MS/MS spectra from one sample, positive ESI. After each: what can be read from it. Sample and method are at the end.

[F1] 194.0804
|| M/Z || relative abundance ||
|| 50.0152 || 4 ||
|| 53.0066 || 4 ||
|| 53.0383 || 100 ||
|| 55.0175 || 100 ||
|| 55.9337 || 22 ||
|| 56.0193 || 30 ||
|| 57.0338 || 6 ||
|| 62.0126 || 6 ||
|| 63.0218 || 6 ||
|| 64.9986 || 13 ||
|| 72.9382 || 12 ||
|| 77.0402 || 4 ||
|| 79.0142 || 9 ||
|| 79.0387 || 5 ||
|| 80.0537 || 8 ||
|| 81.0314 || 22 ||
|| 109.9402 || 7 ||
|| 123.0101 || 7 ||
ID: Tentative composition C10H12NO3+. This scan alone may not settle the call. Estimated probability 0.73. RT 32 s.
Assigned peaks: 53.0383: C4H5+ (C6H7NO3 lost) | 55.0175: C3H3O+ (C7H9NO2 lost) | 57.0338: C3H5O+ (C7H7NO2 lost) | 63.0218: C5H3+ (C5H9NO3 lost) | 79.0387: C2H7O3+ (C8H5N lost)

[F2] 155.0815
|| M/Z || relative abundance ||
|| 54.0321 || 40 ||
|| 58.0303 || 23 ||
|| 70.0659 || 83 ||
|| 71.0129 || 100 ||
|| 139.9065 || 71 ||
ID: Tentative composition C7H11N2O2+. Estimated probability 0.54. RT 33 s.
Ranked candidates for C7H10N2O2 [M+H]+: Cyclo-prolylglycine, O=C1NCC(=O)N2CCCC12, p=30% | something else, p=70%
Assigned peaks: 54.0321: C3H4N+ (C4H7NO2 lost) | 70.0659: C4H8N+ (C3H3NO2 lost) | 71.0129: C3H3O2+ (C4H8N2 lost)

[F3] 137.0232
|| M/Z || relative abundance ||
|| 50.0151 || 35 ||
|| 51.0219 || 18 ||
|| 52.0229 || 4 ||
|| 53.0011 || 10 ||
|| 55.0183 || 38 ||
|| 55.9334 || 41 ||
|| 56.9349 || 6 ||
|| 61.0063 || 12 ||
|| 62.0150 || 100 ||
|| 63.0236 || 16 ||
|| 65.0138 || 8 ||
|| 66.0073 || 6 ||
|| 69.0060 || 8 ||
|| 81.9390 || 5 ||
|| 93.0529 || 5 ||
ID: C7H5O3+; most likely C7H4O3 as [M+H]+. No structure assigned. Estimated probability 0.81. RT 33 s.
Ranked candidates for C7H4O3 [M+H]+: 2,5-dihydroxybicyclo[4.1.0]hepta-1,3,5-trien-7-one, O=c1c2c(O)ccc(O)c12, p=23% | 2,3-dihydroxybicyclo[4.1.0]hepta-1(6),2,4-trien-7-one, O=c1c2ccc(O)c(O)c12, p=9% | 5,6-dioxocyclohexa-1,3-diene-1-carbaldehyde, O=CC1=CC=CC(=O)C1=O, p=9% | O=Cc1ccc(O)c2c1O2, p=6% | something else, p=53%
Assigned peaks: 51.0219: C4H3+ (C3H2O3 lost) | 53.0011: C3HO+ (C4H4O2 lost) | 55.0183: C3H3O+ (C4H2O2 lost) | 63.0236: C5H3+ (C2H2O3 lost)

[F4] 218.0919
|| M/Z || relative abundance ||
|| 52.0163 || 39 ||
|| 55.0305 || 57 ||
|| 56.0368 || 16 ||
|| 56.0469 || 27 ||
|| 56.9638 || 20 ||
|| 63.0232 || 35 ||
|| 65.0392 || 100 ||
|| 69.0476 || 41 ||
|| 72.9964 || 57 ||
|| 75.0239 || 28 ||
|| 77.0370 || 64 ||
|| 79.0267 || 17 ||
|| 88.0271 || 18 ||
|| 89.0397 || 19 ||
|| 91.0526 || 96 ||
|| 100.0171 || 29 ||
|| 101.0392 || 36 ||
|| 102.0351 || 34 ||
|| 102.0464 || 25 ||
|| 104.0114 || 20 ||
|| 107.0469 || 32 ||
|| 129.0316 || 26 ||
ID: Candidate ion formulas, none certain: C11H12N3O2+ (76% of fragment height). The first would be C11H11N3O2 as [M+H]+. Assuming C11H12N3O2+: fragments: 102.0351 C7H4N+, 101.0392 C8H5+, 91.0526 C7H7+, 89.0397 C7H5+, 77.0370 C6H5+, 65.0392 C5H5+, 63.0232 C5H3+, 55.0305 C2H3N2+. RT 38 s.

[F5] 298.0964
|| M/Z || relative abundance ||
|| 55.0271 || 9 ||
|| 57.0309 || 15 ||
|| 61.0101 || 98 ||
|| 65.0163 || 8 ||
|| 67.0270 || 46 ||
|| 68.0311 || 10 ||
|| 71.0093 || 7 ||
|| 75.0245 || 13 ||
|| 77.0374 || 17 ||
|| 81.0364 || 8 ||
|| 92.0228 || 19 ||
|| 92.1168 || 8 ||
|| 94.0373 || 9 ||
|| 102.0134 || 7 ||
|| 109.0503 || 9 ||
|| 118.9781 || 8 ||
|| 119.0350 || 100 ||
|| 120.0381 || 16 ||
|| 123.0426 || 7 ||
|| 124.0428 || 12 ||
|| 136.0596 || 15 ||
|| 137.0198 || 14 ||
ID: Likely 5'-methylthioadenosine, CSCC1OC(n2cnc3c(N)ncnc32)C(O)C1O (C11H15N5O3S, [M+H]+). Class: 5'-deoxyribonucleosides. Estimated probability 0.79. RT 47 s.
Ranked candidates for C11H15N5O3S [M+H]+: 5'-methylthioadenosine, CSCC1OC(n2cnc3c(N)ncnc32)C(O)C1O, p=79% | something else, p=21%
Assigned peaks: 61.0101: C2H5S+ | 75.0245: C3H7S+ | 77.0374: C6H5+ | 92.0228: C4H2N3+ | 109.0503: C4H5N4+ (C7H11NO3S lost) | 119.0350: C5H3N4+ (C6H13NO3S lost) | 123.0426: C7H7O2+ (C4H9N5OS lost) | 124.0428: C3H10NO2S+ (C8H6N4O lost)

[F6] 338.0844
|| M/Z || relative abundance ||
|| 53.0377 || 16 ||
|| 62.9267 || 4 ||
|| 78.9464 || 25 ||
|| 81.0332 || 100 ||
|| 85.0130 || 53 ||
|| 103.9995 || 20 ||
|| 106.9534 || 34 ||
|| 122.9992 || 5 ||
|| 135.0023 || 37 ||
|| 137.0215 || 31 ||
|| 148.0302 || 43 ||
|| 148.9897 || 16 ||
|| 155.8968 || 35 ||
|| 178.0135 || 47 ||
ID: No confident match or formula. RT 48 s.

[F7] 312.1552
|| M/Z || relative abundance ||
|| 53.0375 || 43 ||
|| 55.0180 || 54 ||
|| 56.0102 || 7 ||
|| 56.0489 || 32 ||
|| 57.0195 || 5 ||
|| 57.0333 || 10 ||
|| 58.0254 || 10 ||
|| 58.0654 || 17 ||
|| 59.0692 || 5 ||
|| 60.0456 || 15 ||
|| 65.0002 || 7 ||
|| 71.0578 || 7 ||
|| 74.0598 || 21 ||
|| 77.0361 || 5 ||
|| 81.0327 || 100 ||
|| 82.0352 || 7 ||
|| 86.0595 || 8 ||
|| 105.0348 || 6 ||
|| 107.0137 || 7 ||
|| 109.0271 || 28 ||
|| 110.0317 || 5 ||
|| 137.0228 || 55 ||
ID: Small ions: 86.0595 C4H8NO+, 74.0598 C3H8NO+, 60.0456 C2H6NO+, 58.0654 C3H8N+, 57.0333 C3H5O+, 56.0489 C3H6N+, 55.0180 C3H3O+. Candidate ion formulas, none certain: C14H22N3O5+ (81% of fragment height). RT 49 s.

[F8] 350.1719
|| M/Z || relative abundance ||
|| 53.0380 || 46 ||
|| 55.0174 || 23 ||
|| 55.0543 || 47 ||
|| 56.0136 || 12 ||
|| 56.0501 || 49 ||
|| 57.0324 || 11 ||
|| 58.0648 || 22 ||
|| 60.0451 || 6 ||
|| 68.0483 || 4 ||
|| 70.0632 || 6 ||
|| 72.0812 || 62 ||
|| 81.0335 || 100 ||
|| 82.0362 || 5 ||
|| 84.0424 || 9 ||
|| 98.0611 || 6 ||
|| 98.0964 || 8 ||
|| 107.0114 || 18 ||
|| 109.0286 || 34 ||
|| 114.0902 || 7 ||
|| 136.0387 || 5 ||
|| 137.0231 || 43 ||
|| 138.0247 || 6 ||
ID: Tentative composition C17H24N3O5+. Another ion of the same compound would help confirm this. Estimated probability 0.63. RT 54 s.
Assigned peaks: 53.0380: C4H5+ | 55.0174: C3H3O+ | 55.0543: C4H7+ | 56.0136: C2H2NO+ | 56.0501: C3H6N+ | 57.0324: C3H5O+ | 58.0648: C3H8N+ | 60.0451: C2H6NO+ | 72.0812: C4H10N+ | 81.0335: C5H5O+ | 98.0611: C5H8NO+ | 98.0964: C6H12N+ | 109.0286: C6H5O2+ | 114.0902: C6H12NO+ | 136.0387: C7H6NO2+ | 137.0231: C7H5O3+

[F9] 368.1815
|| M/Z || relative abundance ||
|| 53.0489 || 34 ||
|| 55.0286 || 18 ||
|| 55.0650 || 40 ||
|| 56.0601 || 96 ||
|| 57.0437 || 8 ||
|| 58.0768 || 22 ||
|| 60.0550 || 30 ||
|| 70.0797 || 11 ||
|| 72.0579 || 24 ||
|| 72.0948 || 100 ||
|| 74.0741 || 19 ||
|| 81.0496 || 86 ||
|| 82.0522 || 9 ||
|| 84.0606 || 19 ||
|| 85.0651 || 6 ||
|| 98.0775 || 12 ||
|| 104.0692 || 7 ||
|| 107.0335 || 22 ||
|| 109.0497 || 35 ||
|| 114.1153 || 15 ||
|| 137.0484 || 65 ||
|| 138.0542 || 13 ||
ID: Tentative composition C17H26N3O6+. This scan alone may not settle the call. RT 55 s.

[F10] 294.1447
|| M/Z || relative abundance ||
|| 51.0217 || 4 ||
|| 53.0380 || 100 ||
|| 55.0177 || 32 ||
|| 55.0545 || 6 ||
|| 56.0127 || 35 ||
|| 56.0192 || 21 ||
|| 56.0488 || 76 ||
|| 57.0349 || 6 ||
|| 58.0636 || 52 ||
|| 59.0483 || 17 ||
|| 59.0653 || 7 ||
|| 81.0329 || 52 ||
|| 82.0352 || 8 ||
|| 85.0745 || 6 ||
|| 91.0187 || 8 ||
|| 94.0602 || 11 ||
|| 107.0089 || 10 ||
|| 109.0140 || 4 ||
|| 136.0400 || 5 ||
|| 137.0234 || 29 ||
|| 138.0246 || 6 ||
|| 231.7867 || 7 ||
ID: Small ions: 85.0745 C4H9N2+, 59.0483 C3H7O+, 58.0636 C3H8N+, 57.0349 C3H5O+, 56.0488 C3H6N+, 56.0127 C2H2NO+, 55.0545 C4H7+, 55.0177 C3H3O+. Candidate ion formulas, none certain: C12H25NO5P+ (73% of fragment height); C14H20N3O4+ (83% of fragment height). RT 66 s.

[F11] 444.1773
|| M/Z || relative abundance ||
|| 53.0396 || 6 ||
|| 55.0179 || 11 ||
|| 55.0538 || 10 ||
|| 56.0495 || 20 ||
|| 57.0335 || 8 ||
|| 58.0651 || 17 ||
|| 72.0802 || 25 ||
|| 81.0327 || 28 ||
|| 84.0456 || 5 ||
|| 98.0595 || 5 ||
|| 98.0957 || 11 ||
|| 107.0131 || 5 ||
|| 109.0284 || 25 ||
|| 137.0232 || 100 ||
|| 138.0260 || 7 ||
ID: C22H26N3O7+; most likely C22H25N3O7 as [M+H]+. No structure assigned. Estimated probability 0.71. RT 70 s.
Ranked candidates for C22H25N3O7 [M+H]+: Photobactin, CC1OC(c2cccc(O)c2O)=NC1C(=O)NCCCCNC(=O)c1cccc(O)c1O, p=33% | something else, p=67%
Assigned peaks: 53.0396: C4H5+ | 55.0179: C3H3O+ | 55.0538: C4H7+ | 56.0495: C3H6N+ | 57.0335: C3H5O+ | 58.0651: C3H8N+ | 72.0802: C4H10N+ | 81.0327: C5H5O+ | 84.0456: C4H6NO+ | 98.0595: C5H8NO+ | 98.0957: C6H12N+ | 109.0284: C6H5O2+ | 137.0232: C7H5O3+

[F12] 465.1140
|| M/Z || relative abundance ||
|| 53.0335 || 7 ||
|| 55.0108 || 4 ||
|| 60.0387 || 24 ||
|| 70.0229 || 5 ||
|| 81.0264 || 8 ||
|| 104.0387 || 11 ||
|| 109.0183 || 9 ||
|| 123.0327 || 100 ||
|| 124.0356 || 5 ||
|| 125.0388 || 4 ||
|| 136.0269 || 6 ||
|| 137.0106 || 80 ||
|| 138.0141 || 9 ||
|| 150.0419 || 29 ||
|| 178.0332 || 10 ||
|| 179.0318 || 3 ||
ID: Tentative composition C20H21N2O11+. This scan alone may not settle the call. Estimated probability 0.82. RT 71 s.
Assigned peaks: 178.0332: C5H8NO6+

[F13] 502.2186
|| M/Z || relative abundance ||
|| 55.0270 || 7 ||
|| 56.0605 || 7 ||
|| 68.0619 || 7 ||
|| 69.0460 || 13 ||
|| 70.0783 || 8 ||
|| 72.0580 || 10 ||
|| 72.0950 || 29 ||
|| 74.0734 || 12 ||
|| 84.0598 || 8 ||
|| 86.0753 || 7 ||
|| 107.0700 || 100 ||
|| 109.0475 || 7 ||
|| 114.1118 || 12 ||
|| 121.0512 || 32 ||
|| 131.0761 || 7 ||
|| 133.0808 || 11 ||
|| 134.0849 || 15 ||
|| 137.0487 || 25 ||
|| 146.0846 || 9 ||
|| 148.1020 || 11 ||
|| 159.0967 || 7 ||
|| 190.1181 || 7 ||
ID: Small ions: 109.0475 C3H9O4+, 107.0700 C4H11O3+, 69.0460 C3H5N2+. RT 73 s.

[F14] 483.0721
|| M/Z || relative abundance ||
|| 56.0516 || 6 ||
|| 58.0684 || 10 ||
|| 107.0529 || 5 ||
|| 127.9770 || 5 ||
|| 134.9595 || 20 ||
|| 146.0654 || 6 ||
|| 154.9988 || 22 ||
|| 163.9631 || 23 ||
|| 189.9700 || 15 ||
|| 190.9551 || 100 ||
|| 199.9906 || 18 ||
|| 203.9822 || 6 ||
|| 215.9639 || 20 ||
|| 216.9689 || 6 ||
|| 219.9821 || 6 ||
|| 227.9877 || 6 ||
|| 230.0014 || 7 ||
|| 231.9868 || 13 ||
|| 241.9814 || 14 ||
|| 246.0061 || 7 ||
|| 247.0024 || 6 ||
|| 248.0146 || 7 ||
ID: Likely inorganic or metal-containing ion. This scan alone may not settle the call. Estimated probability 0.72. RT 75 s.

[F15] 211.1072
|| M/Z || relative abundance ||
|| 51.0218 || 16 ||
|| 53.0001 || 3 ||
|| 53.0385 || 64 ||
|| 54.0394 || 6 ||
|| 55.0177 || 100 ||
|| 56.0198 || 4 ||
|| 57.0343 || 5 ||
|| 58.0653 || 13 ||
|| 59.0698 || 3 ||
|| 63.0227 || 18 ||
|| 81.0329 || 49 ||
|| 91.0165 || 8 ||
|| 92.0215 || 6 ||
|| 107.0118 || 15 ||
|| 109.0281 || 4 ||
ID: Candidate ion formulas, none certain: C10H15N2O3+ (86% of fragment height). The first would be C10H14N2O3 as [M+H]+. Assuming C10H15N2O3+: fragments: 81.0329 C5H5O+, 63.0227 C5H3+, 58.0653 C3H8N+, 57.0343 C3H5O+, 55.0177 C3H3O+, 53.0385 C4H5+, 51.0218 C4H3+. RT 76 s.

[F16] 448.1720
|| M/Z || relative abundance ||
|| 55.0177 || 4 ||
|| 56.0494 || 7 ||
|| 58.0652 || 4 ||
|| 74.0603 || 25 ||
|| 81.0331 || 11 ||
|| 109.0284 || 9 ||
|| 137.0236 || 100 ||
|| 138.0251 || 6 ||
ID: Small ions: 74.0603 C3H8NO+, 56.0494 C3H6N+. Candidate ion formulas, none certain: C26H26NO6+ (93% of fragment height). RT 78 s.

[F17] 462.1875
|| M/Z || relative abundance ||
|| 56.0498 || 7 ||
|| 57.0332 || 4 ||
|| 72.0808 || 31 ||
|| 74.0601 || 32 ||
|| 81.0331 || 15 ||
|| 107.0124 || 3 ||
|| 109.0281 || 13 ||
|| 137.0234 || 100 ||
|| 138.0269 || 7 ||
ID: Tentative composition C22H28N3O8+. Estimated probability 0.72. RT 79 s.
Assigned peaks: 56.0498: C3H6N+ | 72.0808: C4H10N+ | 74.0601: C3H8NO+ | 81.0331: C5H5O+ | 109.0281: C6H5O2+ | 137.0234: C7H5O3+

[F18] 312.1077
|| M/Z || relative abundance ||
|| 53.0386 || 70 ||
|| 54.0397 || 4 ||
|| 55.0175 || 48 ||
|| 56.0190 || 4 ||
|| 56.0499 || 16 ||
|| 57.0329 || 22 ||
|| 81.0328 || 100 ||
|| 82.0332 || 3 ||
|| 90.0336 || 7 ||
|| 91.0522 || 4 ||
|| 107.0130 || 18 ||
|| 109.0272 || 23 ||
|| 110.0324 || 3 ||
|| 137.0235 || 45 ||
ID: C14H18NO7+; most likely C14H17NO7 as [M+H]+. No structure assigned. Estimated probability 0.86. RT 80 s.
Assigned peaks: 53.0386: C4H5+ | 55.0175: C3H3O+ | 56.0499: C3H6N+ | 57.0329: C3H5O+ | 81.0328: C5H5O+ | 90.0336: C6H4N+ | 109.0272: C6H5O2+ | 137.0235: C7H5O3+ (C7H13NO4 lost)

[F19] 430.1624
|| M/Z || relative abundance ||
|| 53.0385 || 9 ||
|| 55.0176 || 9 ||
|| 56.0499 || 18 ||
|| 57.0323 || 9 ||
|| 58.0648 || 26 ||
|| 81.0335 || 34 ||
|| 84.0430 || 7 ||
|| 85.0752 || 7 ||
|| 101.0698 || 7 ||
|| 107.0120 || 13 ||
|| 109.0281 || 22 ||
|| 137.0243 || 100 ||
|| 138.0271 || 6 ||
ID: Small ions: 101.0698 C4H9N2O+, 85.0752 C4H9N2+, 58.0648 C3H8N+, 57.0323 C3H5O+, 56.0499 C3H6N+, 55.0176 C3H3O+, 53.0385 C4H5+. Candidate ion formulas, none certain: C18H28N3O7S+ (95% of fragment height). RT 83 s.

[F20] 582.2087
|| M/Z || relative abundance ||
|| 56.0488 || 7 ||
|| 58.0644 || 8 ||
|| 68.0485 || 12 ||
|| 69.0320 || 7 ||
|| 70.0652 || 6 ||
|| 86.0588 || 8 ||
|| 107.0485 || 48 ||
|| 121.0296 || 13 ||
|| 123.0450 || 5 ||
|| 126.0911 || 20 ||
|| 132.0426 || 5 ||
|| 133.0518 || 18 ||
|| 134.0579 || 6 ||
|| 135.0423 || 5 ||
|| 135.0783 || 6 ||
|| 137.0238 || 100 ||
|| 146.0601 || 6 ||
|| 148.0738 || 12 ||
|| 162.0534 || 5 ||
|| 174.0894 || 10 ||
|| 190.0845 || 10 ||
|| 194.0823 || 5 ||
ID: Small ions: 86.0588 C4H8NO+, 70.0652 C4H8N+, 58.0644 C3H8N+, 56.0488 C3H6N+. Candidate ion formulas, none certain: C34H32NO8+ (97% of fragment height). RT 86 s.

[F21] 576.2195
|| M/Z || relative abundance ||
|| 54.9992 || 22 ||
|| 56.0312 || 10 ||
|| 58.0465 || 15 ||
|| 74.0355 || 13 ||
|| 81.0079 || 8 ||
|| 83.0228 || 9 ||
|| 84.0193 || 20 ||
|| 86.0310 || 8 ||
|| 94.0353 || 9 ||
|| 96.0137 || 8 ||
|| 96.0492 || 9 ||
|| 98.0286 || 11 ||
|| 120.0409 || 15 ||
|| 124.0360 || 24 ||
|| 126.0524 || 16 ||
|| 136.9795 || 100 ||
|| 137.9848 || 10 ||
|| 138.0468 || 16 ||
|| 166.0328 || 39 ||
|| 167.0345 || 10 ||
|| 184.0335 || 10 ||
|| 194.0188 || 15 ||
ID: Small ions: 83.0228 C3H3N2O+. RT 88 s.

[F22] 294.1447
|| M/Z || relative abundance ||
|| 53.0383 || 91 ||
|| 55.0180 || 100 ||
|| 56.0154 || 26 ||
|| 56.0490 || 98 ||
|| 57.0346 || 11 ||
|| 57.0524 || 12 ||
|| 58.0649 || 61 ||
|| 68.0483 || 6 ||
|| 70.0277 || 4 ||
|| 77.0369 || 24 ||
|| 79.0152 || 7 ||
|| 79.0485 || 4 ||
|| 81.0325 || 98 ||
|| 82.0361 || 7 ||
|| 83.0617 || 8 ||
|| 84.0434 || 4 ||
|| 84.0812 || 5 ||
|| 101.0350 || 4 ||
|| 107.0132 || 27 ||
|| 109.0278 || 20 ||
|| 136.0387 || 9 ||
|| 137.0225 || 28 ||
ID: Small ions: 83.0617 C4H7N2+, 58.0649 C3H8N+, 57.0346 C3H5O+, 56.0490 C3H6N+, 55.0180 C3H3O+. Candidate ion formulas, none certain: C12H25NO5P+ (81% of fragment height); C14H20N3O4+ (89% of fragment height). RT 100 s.

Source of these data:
Source: Antarctic bacteria
Instrument: Agilent QTOF
Preparation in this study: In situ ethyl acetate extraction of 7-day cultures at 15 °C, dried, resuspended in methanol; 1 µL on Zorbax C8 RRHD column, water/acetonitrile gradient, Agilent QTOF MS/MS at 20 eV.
Medium: CGA
Treatment: lipopolysaccharide (LPS)
Dataset: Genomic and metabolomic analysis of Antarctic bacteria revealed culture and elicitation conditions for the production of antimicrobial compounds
